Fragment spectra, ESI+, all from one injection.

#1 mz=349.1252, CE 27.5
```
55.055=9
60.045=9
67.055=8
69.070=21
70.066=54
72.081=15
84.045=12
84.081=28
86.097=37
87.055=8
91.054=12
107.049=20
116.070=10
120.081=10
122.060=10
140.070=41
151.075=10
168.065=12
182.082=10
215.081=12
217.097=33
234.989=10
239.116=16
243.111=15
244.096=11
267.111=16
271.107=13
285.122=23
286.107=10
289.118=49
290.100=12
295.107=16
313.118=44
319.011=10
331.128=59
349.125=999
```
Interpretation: By mass alone: 122.060 C7H8NO+, 120.081 C8H10N+, 116.070 C5H10NO2+, 107.049 C7H7O+, 91.054 C7H7+, 87.055 C3H7N2O+, 86.097 C5H12N+, 84.081 C5H10N+, 84.045 C4H6NO+, 72.081 C4H10N+, 70.066 C4H8N+, 69.070 C5H9+, 67.055 C5H7+, 60.045 C2H6NO+, 55.055 C4H7+. Often a marker: 120.081 (phenylalanine immonium), 91.054 (benzyl or tropylium), 86.097 (leucine or isoleucine immonium); isomers are possible.

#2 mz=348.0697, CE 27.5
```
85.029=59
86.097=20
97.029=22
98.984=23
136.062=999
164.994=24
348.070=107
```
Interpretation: [M+H]+ of C10H14N5O7P, probably adenosine 5'-monophosphate, Nc1ncnc2c1ncn2C1OC(COP(=O)(O)O)C(O)C1O. Likely class: Purine nucleotides.
Peak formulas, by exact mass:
  348.070 C10H15N5O7P+ precursor
  85.029 C4H5O2+
Ranked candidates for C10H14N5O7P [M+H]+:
  adenosine 5'-monophosphate, Nc1ncnc2c1ncn2C1OC(COP(=O)(O)O)C(O)C1O 78%
  2'-Adenylic acid, Nc1ncnc2c1ncn2C1OC(CO)C(O)C1OP(=O)(O)O 5%
  3'-AMP, Nc1ncnc2c1ncn2C1OC(CO)C(OP(=O)(O)O)C1O 4%
  7-(5-O-phosphono-ribofuranosyl)-7H-purin-2-amine, N=c1nc2ncn(C3OC(COP(=O)(O)O)C(O)C3O)c2c[nH]1 3%
  none of these 10%

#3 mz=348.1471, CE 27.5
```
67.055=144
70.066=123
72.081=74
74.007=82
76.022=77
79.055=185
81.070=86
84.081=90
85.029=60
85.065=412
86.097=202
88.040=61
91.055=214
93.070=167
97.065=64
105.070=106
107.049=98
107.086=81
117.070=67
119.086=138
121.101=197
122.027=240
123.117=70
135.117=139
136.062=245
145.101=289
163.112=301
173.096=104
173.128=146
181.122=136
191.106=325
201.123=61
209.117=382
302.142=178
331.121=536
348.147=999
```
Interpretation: Ranked ion formulas (unconfirmed): C18H23ClN3O2+, score 0.57; C15H26NO6S+, score 0.42. The first would be C18H22ClN3O2 as [M+H]+. Under C18H23ClN3O2+: fragment formulas: 331.121 C18H20ClN2O2+, 302.142 C17H21ClN3+, 191.106 C12H15O2+, 181.122 C11H17O2+, 173.128 C8H17N2O2+, 173.096 C12H13O+, 163.112 C11H15O+, 145.101 C11H13+, 135.117 C10H15+, 123.117 C9H15+, 121.101 C9H13+, 119.086 C9H11+, 117.070 C9H9+, 107.086 C8H11+, 107.049 C7H7O+, 105.070 C8H9+, 97.065 C6H9O+, 93.070 C7H9+, 91.055 C7H7+, 88.040 C3H6NO2+, 86.097 C5H12N+, 85.065 C5H9O+, 85.029 C4H5O2+, 84.081 C5H10N+, 81.070 C6H9+, 79.055 C6H7+, 72.081 C4H10N+, 70.066 C4H8N+, 67.055 C5H7+. Neutral losses: NH3 to 331.121, CH2O2 to 302.142.

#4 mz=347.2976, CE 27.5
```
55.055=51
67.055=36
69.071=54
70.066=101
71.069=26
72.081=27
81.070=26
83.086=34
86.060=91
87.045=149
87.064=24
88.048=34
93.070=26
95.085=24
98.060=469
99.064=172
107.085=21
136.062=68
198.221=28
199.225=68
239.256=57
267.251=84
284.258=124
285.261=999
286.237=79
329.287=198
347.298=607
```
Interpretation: Neutral losses: H2O to 329.287. By mass alone: 98.060 C5H8NO+, 87.045 C4H7O2+, 86.060 C4H8NO+, 70.066 C4H8N+, 69.071 C5H9+, 55.055 C4H7+.

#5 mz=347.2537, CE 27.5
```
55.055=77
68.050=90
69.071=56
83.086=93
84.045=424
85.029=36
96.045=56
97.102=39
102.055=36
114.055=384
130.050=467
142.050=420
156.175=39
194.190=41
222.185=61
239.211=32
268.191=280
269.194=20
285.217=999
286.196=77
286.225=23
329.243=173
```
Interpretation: Ion C17H35N2O5+, likely [M+H]+ of C17H34N2O5; structure open. Likely class: Carboxylic acids and derivatives.
Peak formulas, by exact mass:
  329.243 C17H33N2O4+ (loss of H2O)
  285.217 C15H29N2O3+ (loss of C2H6O2)
  268.191 C15H26NO3+ (loss of C2H9NO2)
  222.185 C14H24NO+ (loss of C3H11NO4)
  194.190 C13H24N+ (loss of C4H11NO5)
  142.050 C6H8NO3+
  130.050 C5H8NO3+
  114.055 C5H8NO2+
  96.045 C5H6NO+
  84.045 C4H6NO+
  83.086 C6H11+
  69.071 C5H9+
  68.050 C4H6N+
  55.055 C4H7+

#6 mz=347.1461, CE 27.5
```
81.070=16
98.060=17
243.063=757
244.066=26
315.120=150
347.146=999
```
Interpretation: Tentative composition C17H24NaO6+.
Peak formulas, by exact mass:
  347.146 C17H24NaO6+ precursor
  315.120 C16H20NaO5+ (loss of CH4O)
  243.063 C12H12NaO4+ (loss of C5H12O2)

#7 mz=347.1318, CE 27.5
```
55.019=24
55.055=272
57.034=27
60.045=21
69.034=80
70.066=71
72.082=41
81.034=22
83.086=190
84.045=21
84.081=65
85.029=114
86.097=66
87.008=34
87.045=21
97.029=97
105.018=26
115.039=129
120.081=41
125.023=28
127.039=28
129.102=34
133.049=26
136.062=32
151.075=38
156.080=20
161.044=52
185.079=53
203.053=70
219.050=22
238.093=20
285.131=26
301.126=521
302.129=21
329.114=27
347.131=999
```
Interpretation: Neutral losses: C6H10O5 to 185.079. By mass alone: 136.062 C5H6N5+, 127.039 C6H7O3+, 125.023 C6H5O3+, 120.081 C8H10N+, 115.039 C5H7O3+, 97.029 C5H5O2+, 87.008 C3H3O3+, 86.097 C5H12N+, 85.029 C4H5O2+, 84.081 C5H10N+, 83.086 C6H11+, 72.082 C4H10N+, 70.066 C4H8N+, 69.034 C4H5O+, 57.034 C3H5O+.

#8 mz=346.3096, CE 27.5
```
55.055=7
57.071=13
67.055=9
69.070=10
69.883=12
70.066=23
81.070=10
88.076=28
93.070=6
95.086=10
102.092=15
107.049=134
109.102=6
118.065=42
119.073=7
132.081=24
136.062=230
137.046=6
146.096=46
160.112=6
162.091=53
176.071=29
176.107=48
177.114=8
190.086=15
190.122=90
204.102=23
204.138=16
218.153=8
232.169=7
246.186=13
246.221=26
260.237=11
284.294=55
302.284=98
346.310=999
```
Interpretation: By mass alone: 146.096 C10H12N+, 132.081 C9H10N+, 118.065 C8H8N+, 107.049 C7H7O+, 102.092 C5H12NO+, 88.076 C4H10NO+, 70.066 C4H8N+.

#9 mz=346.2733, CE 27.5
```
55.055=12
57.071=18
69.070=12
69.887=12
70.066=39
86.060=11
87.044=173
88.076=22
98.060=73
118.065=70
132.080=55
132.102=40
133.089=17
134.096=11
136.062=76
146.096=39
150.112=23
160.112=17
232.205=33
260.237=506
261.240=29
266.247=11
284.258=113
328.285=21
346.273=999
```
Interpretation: Tentative composition C22H36NO2+.
Peak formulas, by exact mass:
  346.273 C22H36NO2+ precursor
  260.237 C18H30N+ (loss of C4H6O2)
  232.205 C16H26N+ (loss of C6H10O2)
  146.096 C10H12N+
  132.102 C6H14NO2+
  132.080 C9H10N+
  118.065 C8H8N+
  98.060 C5H8NO+
  88.076 C4H10NO+
  87.044 C4H7O2+
  70.066 C4H8N+

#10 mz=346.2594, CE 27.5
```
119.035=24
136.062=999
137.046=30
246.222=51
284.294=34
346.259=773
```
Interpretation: Unassigned.

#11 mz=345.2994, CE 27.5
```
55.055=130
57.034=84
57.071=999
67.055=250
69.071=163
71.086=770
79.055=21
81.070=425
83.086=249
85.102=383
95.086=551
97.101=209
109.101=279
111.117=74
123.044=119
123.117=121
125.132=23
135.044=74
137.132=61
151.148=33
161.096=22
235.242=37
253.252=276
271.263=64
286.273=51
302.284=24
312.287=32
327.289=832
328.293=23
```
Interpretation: Probably MG 17:0, C20H40O4, as [M+H]+.
Peak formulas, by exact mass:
  327.289 C20H39O3+ (loss of H2O)
  271.263 C17H35O2+ (loss of C3H6O2)
  253.252 C17H33O+ (loss of C3H8O3)
  137.132 C10H17+
  123.117 C9H15+
  111.117 C8H15+
  109.101 C8H13+
  97.101 C7H13+
  95.086 C7H11+
  85.102 C6H13+
  83.086 C6H11+
  81.070 C6H9+
  71.086 C5H11+
  69.071 C5H9+
  67.055 C5H7+
  57.071 C4H9+
  57.034 C3H5O+
  55.055 C4H7+

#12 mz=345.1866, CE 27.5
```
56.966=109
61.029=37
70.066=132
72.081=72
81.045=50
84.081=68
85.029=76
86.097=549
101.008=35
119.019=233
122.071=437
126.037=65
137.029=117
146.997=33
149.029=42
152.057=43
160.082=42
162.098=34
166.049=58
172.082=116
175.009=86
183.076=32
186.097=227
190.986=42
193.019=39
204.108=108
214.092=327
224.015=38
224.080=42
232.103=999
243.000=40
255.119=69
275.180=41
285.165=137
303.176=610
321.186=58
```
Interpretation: Neutral losses: C2H2O to 303.176, C2H4O2 to 285.165. By mass alone: 122.071 C6H8N3+, 86.097 C5H12N+, 85.029 C4H5O2+, 84.081 C5H10N+, 72.081 C4H10N+, 70.066 C4H8N+. Often a marker: 86.097 (leucine or isoleucine immonium); isomers are possible.

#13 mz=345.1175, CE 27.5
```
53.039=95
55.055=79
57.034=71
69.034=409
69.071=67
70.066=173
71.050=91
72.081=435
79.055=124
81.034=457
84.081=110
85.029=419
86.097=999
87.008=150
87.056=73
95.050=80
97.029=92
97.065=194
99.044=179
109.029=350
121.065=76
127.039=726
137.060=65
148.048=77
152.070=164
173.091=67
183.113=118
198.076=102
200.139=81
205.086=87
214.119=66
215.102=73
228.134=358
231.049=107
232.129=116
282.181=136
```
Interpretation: By mass alone: 127.039 C6H7O3+, 121.065 C8H9O+, 109.029 C6H5O2+, 99.044 C5H7O2+, 97.065 C6H9O+, 97.029 C5H5O2+, 95.050 C6H7O+, 87.056 C3H7N2O+, 87.008 C3H3O3+, 86.097 C5H12N+, 85.029 C4H5O2+, 84.081 C5H10N+, 81.034 C5H5O+, 79.055 C6H7+, 72.081 C4H10N+, 71.050 C4H7O+, 70.066 C4H8N+, 69.071 C5H9+, 69.034 C4H5O+, 53.039 C4H5+. Often a marker: 86.097 (leucine or isoleucine immonium), 70.066 (proline immonium); isomers are possible.

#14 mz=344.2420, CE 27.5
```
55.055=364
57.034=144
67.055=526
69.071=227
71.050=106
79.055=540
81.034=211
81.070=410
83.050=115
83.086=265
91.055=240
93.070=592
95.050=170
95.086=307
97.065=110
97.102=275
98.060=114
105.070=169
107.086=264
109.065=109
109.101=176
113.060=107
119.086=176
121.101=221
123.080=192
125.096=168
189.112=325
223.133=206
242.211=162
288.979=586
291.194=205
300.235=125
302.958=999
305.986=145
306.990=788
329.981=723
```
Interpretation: By mass alone: 121.101 C9H13+, 119.086 C9H11+, 113.060 C6H9O2+, 109.101 C8H13+, 109.065 C7H9O+, 107.086 C8H11+, 105.070 C8H9+, 98.060 C5H8NO+, 97.102 C7H13+, 97.065 C6H9O+, 95.086 C7H11+, 95.050 C6H7O+, 93.070 C7H9+, 91.055 C7H7+, 83.086 C6H11+, 83.050 C5H7O+, 81.070 C6H9+, 81.034 C5H5O+, 79.055 C6H7+, 71.050 C4H7O+, 69.071 C5H9+, 67.055 C5H7+, 57.034 C3H5O+. Often a marker: 91.055 (benzyl or tropylium); isomers are possible.

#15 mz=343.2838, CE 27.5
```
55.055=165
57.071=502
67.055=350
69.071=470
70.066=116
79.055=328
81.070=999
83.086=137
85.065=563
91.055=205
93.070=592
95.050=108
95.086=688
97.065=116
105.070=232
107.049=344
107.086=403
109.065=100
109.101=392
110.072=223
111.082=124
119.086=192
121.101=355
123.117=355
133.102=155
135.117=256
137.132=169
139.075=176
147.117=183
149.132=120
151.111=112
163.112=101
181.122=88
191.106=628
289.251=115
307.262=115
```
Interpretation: Neutral losses: 2 H2O to 307.262. By mass alone: 137.132 C10H17+, 135.117 C10H15+, 133.102 C10H13+, 123.117 C9H15+, 121.101 C9H13+, 119.086 C9H11+, 110.072 C5H8N3+, 109.101 C8H13+, 109.065 C7H9O+, 107.086 C8H11+, 107.049 C7H7O+, 105.070 C8H9+, 97.065 C6H9O+, 95.086 C7H11+, 95.050 C6H7O+, 93.070 C7H9+, 91.055 C7H7+, 85.065 C5H9O+, 83.086 C6H11+, 81.070 C6H9+, 79.055 C6H7+, 70.066 C4H8N+, 69.071 C5H9+, 67.055 C5H7+, 55.055 C4H7+. Often a marker: 110.072 (histidine immonium), 91.055 (benzyl or tropylium); isomers are possible.

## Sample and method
Organism listed for the study: Coriandrum sativum
MS platform: Q Exactive
Project: Reference metabolome of Coriandrum sativum, several tissues, redundant spectra removed
